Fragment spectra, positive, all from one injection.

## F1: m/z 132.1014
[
peak 104.0581 7
peak 86.0961 45 "C5H12N+ loss of CH2O2"
peak 70.0647 6 "C4H8N+ loss of C2H6O2"
peak 69.0687 5 "C5H9+ loss of CH5NO2"
peak 68.0495 11 "C4H6N+ loss of C2H8O2"
peak 62.9283 6
peak 44.0505 100 "C2H6N+ loss of C4H8O2"
peak 43.0553 27 "C3H7+ loss of C3H7NO2"
peak 42.0353 7 "C2H4N+ loss of C4H10O2"
]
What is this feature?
[M+H]+ of C6H13NO2; a weak lead is Leucine, CC(C)CC(N)C(=O)O or something close to it. Confidence 0.62.
Ranked candidates for C6H13NO2 [M+H]+: Leucine, CC(C)CC(N)C(=O)O 62%; Isoleucine, CCC(C)C(N)C(=O)O 13%; something else 25%

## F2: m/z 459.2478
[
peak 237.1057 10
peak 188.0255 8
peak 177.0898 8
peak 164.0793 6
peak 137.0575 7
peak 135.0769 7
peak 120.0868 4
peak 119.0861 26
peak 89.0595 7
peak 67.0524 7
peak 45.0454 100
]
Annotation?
Fragments with one fitting formula: 119.0861 C9H11+, 89.0595 C4H9O2+.

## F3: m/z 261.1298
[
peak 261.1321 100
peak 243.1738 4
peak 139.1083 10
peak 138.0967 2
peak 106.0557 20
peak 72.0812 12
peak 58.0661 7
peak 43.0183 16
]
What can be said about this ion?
Fragments with one fitting formula: 72.0812 C4H10N+, 58.0661 C3H8N+, 43.0183 C2H3O+.

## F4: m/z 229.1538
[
peak 229.1532 100 "precursor"
peak 201.1135 1
peak 172.0830 2
peak 170.0808 2 "C8H12NO3+ loss of C3H9N"
peak 149.0820 1
peak 142.0849 28 "C7H12NO2+ loss of C4H9NO"
peak 124.0808 9
peak 116.0682 2
peak 114.0555 2 "C5H8NO2+ loss of C6H13NO"
peak 98.0593 2 "C5H8NO+ loss of C6H13NO2"
peak 83.0586 2 "C4H7N2+ loss of C7H14O3"
peak 70.0653 26 "C4H8N+ loss of C7H13NO3"
peak 60.0809 8 "C3H10N+ loss of C8H11NO3"
peak 59.0735 5
peak 58.0656 11 "C3H8N+ loss of C8H13NO3"
]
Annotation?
[M]+ of C11H21N2O3; best candidate, uncertain: Tmap, CC(C(=O)N1CCCC1C(=O)[O-])[N+](C)(C)C. Confidence 0.69.
Ranked candidates for C11H20N2O3 [M]+: Tmap, CC(C(=O)N1CCCC1C(=O)[O-])[N+](C)(C)C 69%; something else 31%

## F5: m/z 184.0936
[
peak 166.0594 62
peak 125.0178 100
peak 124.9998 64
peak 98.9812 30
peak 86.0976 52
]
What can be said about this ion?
Composition C7H15NNaO3+; not identified further. This ion alone may not settle the call. Much of the strong signal is not assigned to this ion.

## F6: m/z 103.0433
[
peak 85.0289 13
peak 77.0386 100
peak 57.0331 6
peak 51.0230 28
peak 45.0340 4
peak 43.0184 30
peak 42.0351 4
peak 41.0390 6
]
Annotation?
Not annotated.

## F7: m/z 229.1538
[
peak 229.1540 100 "precursor"
peak 142.0855 73 "C7H12NO2+ loss of C4H9NO"
peak 124.0765 9 "C7H10NO+ loss of C4H11NO2"
peak 114.0925 4 "C6H12NO+ loss of C5H9NO2"
peak 114.0564 6 "C5H8NO2+ loss of C6H13NO"
peak 110.1032 4
peak 100.0738 3
peak 96.0797 4 "C6H10N+ loss of C5H11NO3"
peak 70.0653 59 "C4H8N+ loss of C7H13NO3"
peak 60.0815 16 "C3H10N+ loss of C8H11NO3"
peak 58.0653 19 "C3H8N+ loss of C8H13NO3"
]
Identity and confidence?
[M]+ of C11H21N2O3; best candidate, uncertain: Tmap, CC(C(=O)N1CCCC1C(=O)[O-])[N+](C)(C)C. Confidence 0.70.
Ranked candidates for C11H20N2O3 [M]+: Tmap, CC(C(=O)N1CCCC1C(=O)[O-])[N+](C)(C)C 70%; something else 30%

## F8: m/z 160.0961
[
peak 160.0964 100 "precursor"
peak 114.0895 3
peak 102.0550 3 "C4H8NO2+ loss of C3H6O"
peak 88.0760 54 "C4H10NO+ loss of C3H4O2"
peak 58.0662 12 "C3H8N+ loss of C4H6O3"
peak 55.0541 3 "C4H7+ loss of C3H7NO3"
peak 44.0502 7 "C2H6N+ loss of C5H8O3"
]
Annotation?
[M+H]+ of C7H13NO3; best candidate, uncertain: Betonicine, C[N+]1(C)CC(O)CC1C(=O)[O-]. Confidence 0.67.
Ranked candidates for C7H13NO3 [M+H]+: Betonicine, C[N+]1(C)CC(O)CC1C(=O)[O-] 67%; something else 33%

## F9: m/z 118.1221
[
peak 118.1228 19 "precursor"
peak 100.1119 15 "C6H14N+ loss of H2O"
peak 74.0963 6 "C4H12N+ loss of C2H4O"
peak 72.0811 43 "C4H10N+ loss of C2H6O"
peak 59.0731 100
peak 58.0654 90 "C3H8N+ loss of C3H8O"
peak 46.0653 9 "C2H8N+ loss of C4H8O"
peak 45.0340 24 "C2H5O+ loss of C4H11N"
peak 44.0501 59 "C2H6N+ loss of C4H10O"
peak 42.0340 7 "C2H4N+ loss of C4H12O"
]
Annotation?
Likely N,N-Diethylethanolamine, CCN(CC)CCO (C6H15NO, [M+H]+). Confidence 0.80.
Ranked candidates for C6H15NO [M+H]+: N,N-Diethylethanolamine, CCN(CC)CCO 80%; something else 20%

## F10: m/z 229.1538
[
peak 229.1538 100 "precursor"
peak 170.0789 2
peak 142.0856 43 "C7H12NO2+ loss of C4H9NO"
peak 124.0752 7 "C7H10NO+ loss of C4H11NO2"
peak 114.0545 7 "C5H8NO2+ loss of C6H13NO"
peak 96.0784 2
peak 84.0883 3
peak 70.0653 37 "C4H8N+ loss of C7H13NO3"
peak 60.0813 14 "C3H10N+ loss of C8H11NO3"
peak 59.0728 2
peak 58.0650 3 "C3H8N+ loss of C8H13NO3"
peak 56.0492 2 "C3H6N+ loss of C8H15NO3"
]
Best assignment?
[M]+ of C11H21N2O3; best candidate, uncertain: Tmap, CC(C(=O)N1CCCC1C(=O)[O-])[N+](C)(C)C. Confidence 0.70.
Ranked candidates for C11H20N2O3 [M]+: Tmap, CC(C(=O)N1CCCC1C(=O)[O-])[N+](C)(C)C 70%; something else 30%

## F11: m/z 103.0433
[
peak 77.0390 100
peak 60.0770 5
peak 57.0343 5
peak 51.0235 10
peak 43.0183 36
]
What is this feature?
Not annotated.

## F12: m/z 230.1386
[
peak 212.2339 27
peak 189.1114 63 "C10H13N4+ loss of C2H3N"
peak 149.0795 10
peak 148.0867 25 "C8H10N3+ loss of C4H6N2"
peak 143.0886 100
peak 142.0844 49
peak 129.1019 10
peak 124.0874 80 "C6H10N3+ loss of C6H6N2"
peak 114.0558 15
peak 107.0584 33
peak 98.0585 18
peak 83.0607 22 "C4H7N2+ loss of C8H9N3"
peak 82.0676 11
peak 71.0688 59
peak 70.0643 28 "C4H8N+ loss of C8H8N4"
peak 60.0813 14 "C3H10N+ loss of C9H6N4"
peak 57.0705 42 "C4H9+ loss of C8H7N5"
peak 42.0332 40 "C2H4N+ loss of C10H12N4"
]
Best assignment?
Ion formula probably C12H16N5+. The call may need more than this one scan. Confidence 0.78.

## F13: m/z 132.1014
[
peak 86.0963 26 "C5H12N+ loss of CH2O2"
peak 69.0694 22 "C5H9+ loss of CH5NO2"
peak 62.9287 15
peak 44.0502 100 "C2H6N+ loss of C4H8O2"
peak 43.0544 16 "C3H7+ loss of C3H7NO2"
peak 41.0393 27 "C3H5+ loss of C3H9NO2"
]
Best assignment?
[M+H]+ of C6H13NO2; a weak lead is Leucine, CC(C)CC(N)C(=O)O or something close to it. Confidence 0.63.
Ranked candidates for C6H13NO2 [M+H]+: Leucine, CC(C)CC(N)C(=O)O 63%; Isoleucine, CCC(C)C(N)C(=O)O 13%; something else 24%

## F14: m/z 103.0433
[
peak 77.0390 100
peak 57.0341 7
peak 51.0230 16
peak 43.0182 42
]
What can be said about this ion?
Not annotated.

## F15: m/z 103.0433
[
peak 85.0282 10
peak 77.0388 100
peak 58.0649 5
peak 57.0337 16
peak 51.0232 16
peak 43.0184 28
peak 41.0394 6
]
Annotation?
Fragments with one fitting formula: 58.0649 C3H8N+.

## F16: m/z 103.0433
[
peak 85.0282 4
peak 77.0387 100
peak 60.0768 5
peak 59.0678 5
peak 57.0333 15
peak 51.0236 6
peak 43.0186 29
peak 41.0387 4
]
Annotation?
No annotation.

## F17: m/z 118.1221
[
peak 118.1220 11 "precursor"
peak 100.1124 28 "C6H14N+ loss of H2O"
peak 74.0972 6 "C4H12N+ loss of C2H4O"
peak 72.0813 38 "C4H10N+ loss of C2H6O"
peak 59.0734 100
peak 58.0659 68 "C3H8N+ loss of C3H8O"
peak 45.0339 23 "C2H5O+ loss of C4H11N"
peak 44.0501 41 "C2H6N+ loss of C4H10O"
]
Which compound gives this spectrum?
Likely N,N-Diethylethanolamine, CCN(CC)CCO (C6H15NO, [M+H]+). Likely class: Organonitrogen compounds. Confidence 0.80.
Ranked candidates for C6H15NO [M+H]+: N,N-Diethylethanolamine, CCN(CC)CCO 80%; something else 20%

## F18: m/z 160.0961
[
peak 160.0966 100 "precursor"
peak 102.0552 4 "C4H8NO2+ loss of C3H6O"
peak 100.0762 3 "C5H10NO+ loss of C2H4O2"
peak 88.0758 47 "C4H10NO+ loss of C3H4O2"
peak 70.0653 3 "C4H8N+ pyrrolinium (proline/pyrrolidine immonium)"
peak 58.0658 16 "C3H8N+ dimethyliminium"
peak 44.0500 5 "C2H6N+ loss of C5H8O3"
]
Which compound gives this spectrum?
Likely Betonicine, C[N+]1(C)CC(O)CC1C(=O)[O-] (C7H13NO3, [M+H]+). Confidence 0.85.
Ranked candidates: Betonicine, C[N+]1(C)CC(O)CC1C(=O)[O-] as [M+H]+ 85%; 4-methyl-1,4-oxazepane-6-carboxylic acid, CN1CCOCC(C(=O)O)C1 as [M+H]+ 5%; 4-hydroxy-1,1-dimethyl-3-pyrrolidin-1-iumcarboxylic acid, C[N+]1(C)CC(O)C(C(=O)O)C1 as [M]+ 4%; something else 6%

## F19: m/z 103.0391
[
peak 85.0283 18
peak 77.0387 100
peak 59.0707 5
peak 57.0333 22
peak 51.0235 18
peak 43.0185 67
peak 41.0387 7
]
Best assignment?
Composition C4H7O3+; not identified further.

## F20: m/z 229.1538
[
peak 229.1537 100 "precursor"
peak 170.0806 3 "C8H12NO3+ loss of C3H9N"
peak 142.0861 43 "C7H12NO2+ loss of C4H9NO"
peak 124.0753 4 "C7H10NO+ loss of C4H11NO2"
peak 114.0894 2
peak 114.0543 5 "C5H8NO2+ loss of C6H13NO"
peak 98.0588 3 "C5H8NO+ loss of C6H13NO2"
peak 96.0819 3 "C6H10N+ loss of C5H11NO3"
peak 70.0652 33 "C4H8N+ loss of C7H13NO3"
peak 60.0810 9 "C3H10N+ loss of C8H11NO3"
peak 58.0658 4 "C3H8N+ loss of C8H13NO3"
]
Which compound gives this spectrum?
[M]+ of C11H21N2O3; best candidate, uncertain: Tmap, CC(C(=O)N1CCCC1C(=O)[O-])[N+](C)(C)C. Likely class: Carboxylic acids and derivatives. Confidence 0.70.
Ranked candidates for C11H20N2O3 [M]+: Tmap, CC(C(=O)N1CCCC1C(=O)[O-])[N+](C)(C)C 70%; something else 30%

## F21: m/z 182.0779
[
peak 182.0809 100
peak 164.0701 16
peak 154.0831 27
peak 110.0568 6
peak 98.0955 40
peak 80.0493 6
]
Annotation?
Neutral losses: CO to 154.0831. Fragments with one fitting formula: 98.0955 C6H12N+.

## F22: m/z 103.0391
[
peak 103.0380 6 "precursor"
peak 85.0291 17 "C4H5O2+ loss of H2O"
peak 77.0387 54
peak 61.0285 7 "C2H5O2+ loss of C2H2O"
peak 60.0756 5
peak 59.0699 12
peak 57.0339 45 "C3H5O+ loss of CH2O2"
peak 51.0231 4
peak 43.0185 100 "C2H3O+ loss of C2H4O2"
]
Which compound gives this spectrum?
[M+H]+ of C4H6O3; best candidate, uncertain: Acetoacetic acid, CC(=O)CC(=O)O. Confidence 0.60.
Ranked candidates for C4H6O3 [M+H]+: Acetoacetic acid, CC(=O)CC(=O)O 60%; something else 40%

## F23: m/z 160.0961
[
peak 160.0963 100 "precursor"
peak 100.0754 3 "C5H10NO+ loss of C2H4O2"
peak 88.0758 47 "C4H10NO+ loss of C3H4O2"
peak 73.0294 2 "C3H5O2+ loss of C4H9NO"
peak 70.0657 4 "C4H8N+ loss of C3H6O3"
peak 58.0655 10 "C3H8N+ loss of C4H6O3"
peak 44.0502 4 "C2H6N+ loss of C5H8O3"
]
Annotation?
[M+H]+ of C7H13NO3; best candidate, uncertain: Betonicine, C[N+]1(C)CC(O)CC1C(=O)[O-]. Confidence 0.67.
Ranked candidates for C7H13NO3 [M+H]+: Betonicine, C[N+]1(C)CC(O)CC1C(=O)[O-] 67%; something else 33%

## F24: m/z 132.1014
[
peak 103.0542 4
peak 86.0964 61 "C5H12N+ loss of CH2O2"
peak 78.0400 5
peak 69.0694 28 "C5H9+ loss of CH5NO2"
peak 62.9285 19
peak 58.0644 6 "C3H8N+ loss of C3H6O2"
peak 45.0336 5 "C2H5O+ loss of C4H9NO"
peak 44.0502 100 "C2H6N+ loss of C4H8O2"
peak 43.0548 36 "C3H7+ loss of C3H7NO2"
]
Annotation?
[M+H]+ of C6H13NO2; a weak lead is Leucine, CC(C)CC(N)C(=O)O or something close to it. Confidence 0.62.
Ranked candidates for C6H13NO2 [M+H]+: Leucine, CC(C)CC(N)C(=O)O 62%; Isoleucine, CCC(C)C(N)C(=O)O 13%; something else 25%

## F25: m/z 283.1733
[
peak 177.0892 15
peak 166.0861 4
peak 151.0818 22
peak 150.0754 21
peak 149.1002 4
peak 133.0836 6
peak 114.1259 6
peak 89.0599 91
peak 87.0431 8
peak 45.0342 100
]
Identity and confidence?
Candidate ion formulas, none certain: C12H27O7+ 0.55. If right, neutral C12H26O7, [M+H]+. Under C12H27O7+: peaks explained: 89.0599 C4H9O2+, 87.0431 C4H7O2+, 45.0342 C2H5O+.

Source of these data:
Organism or sample type: Homo sapiens
Acquired on: 6545 Q-TOF LC/MS
Data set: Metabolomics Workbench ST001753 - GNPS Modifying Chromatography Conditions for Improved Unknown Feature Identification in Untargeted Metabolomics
